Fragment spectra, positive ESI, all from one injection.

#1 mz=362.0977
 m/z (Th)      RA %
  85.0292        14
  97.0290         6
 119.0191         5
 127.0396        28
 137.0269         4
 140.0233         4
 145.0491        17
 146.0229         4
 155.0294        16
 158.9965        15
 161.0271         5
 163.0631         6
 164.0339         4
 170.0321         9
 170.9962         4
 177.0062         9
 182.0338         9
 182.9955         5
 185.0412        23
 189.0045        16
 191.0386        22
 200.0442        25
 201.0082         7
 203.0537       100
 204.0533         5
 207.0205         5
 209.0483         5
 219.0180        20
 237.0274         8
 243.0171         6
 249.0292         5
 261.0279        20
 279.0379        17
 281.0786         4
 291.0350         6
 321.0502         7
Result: Precursor loses C6H10O5 to 200.0442. Low-mass fragments fit 127.0396 C6H7O3+, 97.0290 C5H5O2+. tR 0.3 min.

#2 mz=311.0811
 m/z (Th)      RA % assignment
  92.0500        16  C6H6N+
 108.0445        31 C6H6NO+
 127.0499         3
 141.0528         3
 154.0607        12 C6H8N3O2+
 155.0688         7
 156.0113        41 C6H6NO2S+
 156.0766       100 C6H10N3O2+
 157.0787         9
 173.0576         7
 218.0230         6 C6H8N3O4S+ loss of C6H7N
 230.0802         5
 245.1028        12
 311.0804        22 precursor
Result: Likely Sulfadimethoxine, COc1cc(NS(=O)(=O)c2ccc(N)cc2)nc(OC)n1 (C12H14N4O4S, [M+H]+). Likely class: Benzene and substituted derivatives. Confidence 0.79. tR 4.4 min.
Candidates for C12H14N4O4S [M+H]+, with the chance of each: Sulfadimethoxine, COc1cc(NS(=O)(=O)c2ccc(N)cc2)nc(OC)n1 (0.79); sulphamoprine, COc1cc(OC)nc(NS(=O)(=O)c2ccc(N)cc2)n1 (0.09); Sulfadoxine, COc1ncnc(NS(=O)(=O)c2ccc(N)cc2)c1OC (0.05); not listed (0.07)

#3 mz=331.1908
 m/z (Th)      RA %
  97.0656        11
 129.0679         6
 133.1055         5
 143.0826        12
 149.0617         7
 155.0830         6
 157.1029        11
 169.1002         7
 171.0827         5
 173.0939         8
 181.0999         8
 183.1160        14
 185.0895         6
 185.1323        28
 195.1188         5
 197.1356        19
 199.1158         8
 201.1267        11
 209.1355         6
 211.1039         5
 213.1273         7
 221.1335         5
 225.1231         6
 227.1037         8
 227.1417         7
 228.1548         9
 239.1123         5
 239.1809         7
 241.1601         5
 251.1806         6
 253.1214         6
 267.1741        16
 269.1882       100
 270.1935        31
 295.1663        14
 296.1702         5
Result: Composition C20H27O4+; not identified further. A better scan would help confirm this. tR 6.2 min.

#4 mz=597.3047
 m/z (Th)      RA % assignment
  95.0842         3
  98.9846         5  H4O4P+
 155.0110        11 C3H8O5P+
 173.0201         5
 245.2251         3
 261.0374         5 C6H14O9P+
 263.2361         5
 335.0714         5
 337.2737       100 C21H37O3+
 338.2782        27
 339.2800         4
Result: Tentatively the lipid LPI 18:2 (C27H49O12P, [M+H]+). Confidence 0.67. tR 6.6 min.

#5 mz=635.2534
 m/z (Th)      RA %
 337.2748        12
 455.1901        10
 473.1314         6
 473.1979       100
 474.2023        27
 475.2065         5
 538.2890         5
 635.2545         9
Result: Precursor loses C6H12O6 to 455.1901. tR 6.6 min.

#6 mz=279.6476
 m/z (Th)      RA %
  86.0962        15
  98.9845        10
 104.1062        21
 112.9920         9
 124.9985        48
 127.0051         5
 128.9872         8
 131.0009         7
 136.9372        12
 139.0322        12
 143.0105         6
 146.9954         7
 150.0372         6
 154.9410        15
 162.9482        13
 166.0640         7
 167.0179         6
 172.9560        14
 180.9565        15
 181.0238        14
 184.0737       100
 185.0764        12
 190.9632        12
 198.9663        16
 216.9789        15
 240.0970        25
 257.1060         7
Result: Reads as inorganic or metal-containing ion. A better scan would help confirm this. Confidence 0.58. tR 6.7 min.

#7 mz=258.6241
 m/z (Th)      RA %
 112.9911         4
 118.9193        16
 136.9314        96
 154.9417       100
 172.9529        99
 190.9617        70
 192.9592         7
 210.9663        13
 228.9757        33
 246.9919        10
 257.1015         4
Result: Reads as inorganic or metal-containing ion. Confidence 0.80. tR 6.8 min.

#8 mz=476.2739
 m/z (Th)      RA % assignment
 120.9659        12
 154.9445         6
 176.9930         4 C3H7NaO5P+
 195.0028        11 C3H9NaO6P+
 308.2908         7
 308.9434        10
 313.2736        44 C19H37O3+
 314.2783        12
 337.2706         6
 353.2672         4
 364.9715         5
 415.2216        13 C19H37NaO6P+ loss of C2H7NO
 433.2327       100 C19H39NaO7P+ loss of C2H5N
 434.2374        28
 435.2368         5
 449.1948        11
 450.2053         4
 467.2052         6
 468.2177         3
Result: Tentatively the lipid LPE 16:0 (C21H44NO7P, [M+Na]+). A better scan would help confirm this. Confidence 0.64. tR 7.0 min.

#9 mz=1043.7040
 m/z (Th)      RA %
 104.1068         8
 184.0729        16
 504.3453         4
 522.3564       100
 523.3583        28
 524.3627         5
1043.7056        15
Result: Composition C52H105N2O14P2+; not identified further. Much of the strong signal is not assigned to this ion. tR 7.2 min.

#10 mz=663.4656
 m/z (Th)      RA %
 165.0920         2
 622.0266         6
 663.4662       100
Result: Tentative composition C33H68NaO11+. Another ion of the same compound would help confirm this. tR 8.1 min.

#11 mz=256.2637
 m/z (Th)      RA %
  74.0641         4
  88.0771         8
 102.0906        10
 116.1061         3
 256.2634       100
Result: Likely formula C16H33NO ([M+H]+, ion C16H34NO+). tR 8.3 min.

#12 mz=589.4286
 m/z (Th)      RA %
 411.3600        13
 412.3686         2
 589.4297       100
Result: Likely formula C30H62O9 ([M+Na]+, ion C30H62NaO9+). Another ion of the same compound would help confirm this. Confidence 0.78. tR 8.5 min.

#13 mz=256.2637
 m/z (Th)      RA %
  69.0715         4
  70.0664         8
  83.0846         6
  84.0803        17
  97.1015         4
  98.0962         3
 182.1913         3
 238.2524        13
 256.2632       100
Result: Likely formula C16H33NO ([M+H]+, ion C16H34NO+). tR 9.3 min.

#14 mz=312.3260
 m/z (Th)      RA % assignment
  88.0754        12 C4H10NO+
 149.0612         5
 312.3275       100 precursor
Result: Likely formula C20H41NO ([M+H]+, ion C20H42NO+). A better scan would help confirm this. Confidence 0.91. tR 9.4 min.

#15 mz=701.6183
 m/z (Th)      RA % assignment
 117.0692         4
 355.2986        10
 356.3007         3
 367.2998         6 C26H39O+
 384.3270       100 C26H42NO+
 385.3304        27
 386.3357         6
 401.3528        39 C26H45N2O+
 402.3585        12
 510.4891         4
 601.5167         6
 603.5278         4
 665.5975        32 C44H77N2O2+ loss of 2 H2O
 666.6044        14
 667.6028         6
 698.4672         6
 698.9613         8
 699.4784        17
 699.9786        12
Result: Tentative composition C44H81N2O4+. Likely class: Fatty Acyls. Confidence 0.67. tR 9.6 min.
Candidates for C44H80N2O4 [M+H]+, with the chance of each: CCCCCCC(O)CCCCCCCCCCC(=O)NCc1cccc(CNC(=O)CCCCCCCCCCC(O)CCCCCC)c1 (0.28); CCCCCCC(O)CCCCCCCCCCC(=O)NCc1ccc(CNC(=O)CCCCCCCCCCC(O)CCCCCC)cc1 (0.17); CCCCCCCC(O)CCCCCCCCCC(=O)NCc1cccc(CNC(=O)CCCCCCCCCC(O)CCCCCCC)c1 (0.03); not listed (0.52)

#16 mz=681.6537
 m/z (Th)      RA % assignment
 100.1128         8 C6H14N+
 364.3214         4 C23H42NO2+
 364.3589        20 C24H46NO+
 365.3642         6
 381.3848       100 C24H49N2O+
 382.3902        24
 383.3960         5
 645.6305        89 C42H81N2O2+ loss of 2 H2O
 646.6348        37
 647.6376        17
 663.6348         9
 664.6326         7
 681.6561         5 precursor
Result: [M+H]+ of C42H84N2O4; a weak lead is CCCCCCC(O)CCCCCCCCCCC(=O)NCCCCCCNC(=O)CCCCCCCCCCC(O)CCCCCC or something close to it. Likely class: Fatty Acyls. Confidence 0.51. tR 9.7 min.
Candidates for C42H84N2O4 [M+H]+, with the chance of each: CCCCCCC(O)CCCCCCCCCCC(=O)NCCCCCCNC(=O)CCCCCCCCCCC(O)CCCCCC (0.51); CCCCCCCCC(O)CCCCCCCCC(=O)NCCCCCCNC(=O)CCCCCCCCC(O)CCCCCCCC (0.04); not listed (0.45)

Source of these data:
Source given for the study: food metagenome
Acquired on: maXis
Method: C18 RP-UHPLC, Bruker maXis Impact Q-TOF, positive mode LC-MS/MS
Material: food and beverage
Extract: ethanol
Title: Global Foodomics dataset 3500
Tags: food
